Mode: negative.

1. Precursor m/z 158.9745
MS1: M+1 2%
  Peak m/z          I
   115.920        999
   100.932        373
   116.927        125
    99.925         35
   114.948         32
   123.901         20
Reads as inorganic or metal-containing ion. tR 0.3 min. CE 30.

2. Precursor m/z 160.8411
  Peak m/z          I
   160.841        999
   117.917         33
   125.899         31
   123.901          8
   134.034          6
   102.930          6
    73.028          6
Reads as inorganic or metal-containing ion. tR 0.4 min. CE 30.

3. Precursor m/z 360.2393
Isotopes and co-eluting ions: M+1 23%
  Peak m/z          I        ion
   360.239        999 C18H34NO6- precursor
   180.066        445 C9H10NO3-
    74.023        406
    89.023         42
   184.134         37 C10H18NO2-
   163.039         35  C9H7O3-
    71.013         35
   101.023         26
   214.000         26
   113.023         21  C5H5O3-
   119.049         16
   119.034         14
    90.057         12
   214.143         11
   179.056         10
    93.033         10
C18H34NO6-; most likely C18H35NO6 as [M-H]-. No structure assigned. Likely class: Carboxylic acids and derivatives. A better scan would help confirm this. tR 0.4 min. CE 30.
Ranked candidates for C18H35NO6 [M-H]-: O=C(O)CNC(=O)CCCCCCCC(O)C(O)CCCCCCO (in silico), p=0.14 | other, p=0.86

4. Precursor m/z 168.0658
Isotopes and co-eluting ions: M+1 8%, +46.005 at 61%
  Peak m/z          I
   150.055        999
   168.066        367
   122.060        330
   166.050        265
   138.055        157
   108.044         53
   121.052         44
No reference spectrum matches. No formula scored well. Precursor loses H2O to 150.055, CH2O to 138.055, CH2O2 to 122.060. tR 0.5 min. CE 30.

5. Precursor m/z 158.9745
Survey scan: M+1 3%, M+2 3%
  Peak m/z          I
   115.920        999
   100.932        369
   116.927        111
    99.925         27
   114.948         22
Reads as inorganic or metal-containing ion. tR 0.5 min. CE 30.

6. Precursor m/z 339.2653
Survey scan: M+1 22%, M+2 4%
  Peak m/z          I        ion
   214.181        999 C12H24NO2-
   240.160        438 C13H22NO3- (loss of C6H13N)
   339.265        420 C19H35N2O3- precursor
   196.171         56 C12H22NO-
   217.764         27
Likely CUDA (internal standard), O=C(O)CCCCCCCCCCCNC(=O)NC1CCCCC1 or a close isomer (C19H36N2O3, [M-H]-). tR 0.6 min. CE 30.
Ranked candidates for C19H36N2O3 [M-H]-: CUDA (internal standard), O=C(O)CCCCCCCCCCCNC(=O)NC1CCCCC1, p=0.75 | other, p=0.25

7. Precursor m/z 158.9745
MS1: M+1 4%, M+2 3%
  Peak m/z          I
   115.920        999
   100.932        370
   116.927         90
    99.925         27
Reads as inorganic or metal-containing ion. tR 0.6 min. CE 30.

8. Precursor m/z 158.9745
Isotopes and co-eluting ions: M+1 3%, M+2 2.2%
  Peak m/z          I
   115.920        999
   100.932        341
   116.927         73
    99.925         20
Reads as inorganic or metal-containing ion. tR 0.6 min. CE 30.

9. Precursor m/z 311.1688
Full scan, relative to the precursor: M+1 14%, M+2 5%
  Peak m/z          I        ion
   311.169        999 C17H27O3S- precursor
   183.011         40 C8H7O3S-
   220.755         11
    94.923          6
   197.028          6 C9H9O3S-
Likely C11-LAS, CCCCCCC(CCCC)c1ccc(S(=O)(=O)O)cc1 or a close isomer (C17H28O3S, [M-H]-). Likely class: Benzene and substituted derivatives. tR 0.7 min. CE 30.
Ranked candidates for C17H28O3S [M-H]-: 4-undecan-3-ylbenzenesulfonic acid, CCCCCCCCC(CC)c1ccc(S(=O)(=O)O)cc1, p=0.30 | C11-LAS, CCCCCCC(CCCC)c1ccc(S(=O)(=O)O)cc1, p=0.19 | 4-undecan-6-ylbenzenesulfonic acid, CCCCCC(CCCCC)c1ccc(S(=O)(=O)O)cc1, p=0.03 | 4-undecan-4-ylbenzenesulfonic acid, CCCCCCCC(CCC)c1ccc(S(=O)(=O)O)cc1 (in silico), p=0.03 | other, p=0.45

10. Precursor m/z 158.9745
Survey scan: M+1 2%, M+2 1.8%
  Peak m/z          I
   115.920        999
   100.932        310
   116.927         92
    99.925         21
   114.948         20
Reads as inorganic or metal-containing ion. tR 0.7 min. CE 30.

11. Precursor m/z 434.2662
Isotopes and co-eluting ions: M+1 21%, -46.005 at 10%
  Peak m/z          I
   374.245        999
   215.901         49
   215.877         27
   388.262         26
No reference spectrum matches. Candidate ion formulas, none certain: C23H36N3O5- (score 0.72, explains 53%). Precursor loses C2H4O2 to 374.245. tR 0.7 min. CE 30.

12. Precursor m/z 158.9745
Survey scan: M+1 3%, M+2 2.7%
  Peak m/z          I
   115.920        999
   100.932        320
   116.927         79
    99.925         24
Reads as inorganic or metal-containing ion. tR 0.7 min. CE 30.

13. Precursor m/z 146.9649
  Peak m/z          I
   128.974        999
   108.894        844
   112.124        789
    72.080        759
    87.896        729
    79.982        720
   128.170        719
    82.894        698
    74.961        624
Reads as inorganic or metal-containing ion. tR 0.7 min. CE 30.

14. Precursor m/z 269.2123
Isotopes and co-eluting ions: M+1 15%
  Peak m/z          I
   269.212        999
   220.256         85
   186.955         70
Best ion formula, uncertain: C16H29O3-. A better scan would help confirm this. tR 0.7 min. CE 30.

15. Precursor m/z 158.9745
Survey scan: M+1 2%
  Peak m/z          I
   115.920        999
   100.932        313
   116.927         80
Reads as inorganic or metal-containing ion. tR 0.8 min. CE 30.

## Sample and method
Species: Homo sapiens
Acquired on: Thermo Q Exactive HF hybrid Orbitrap
Study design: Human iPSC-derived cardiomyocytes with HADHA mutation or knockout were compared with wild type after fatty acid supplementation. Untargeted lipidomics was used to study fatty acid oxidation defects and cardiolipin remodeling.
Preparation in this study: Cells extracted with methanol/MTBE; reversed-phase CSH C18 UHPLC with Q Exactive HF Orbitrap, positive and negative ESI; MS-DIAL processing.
Genotype: HADHA mutant
Method: reversed phase C18, negative mode
Material: iPSC-derived cardiomyocytes
Mass range: lowmz
Treatment: fatty acid supplementation
Time: 6 days
Dataset: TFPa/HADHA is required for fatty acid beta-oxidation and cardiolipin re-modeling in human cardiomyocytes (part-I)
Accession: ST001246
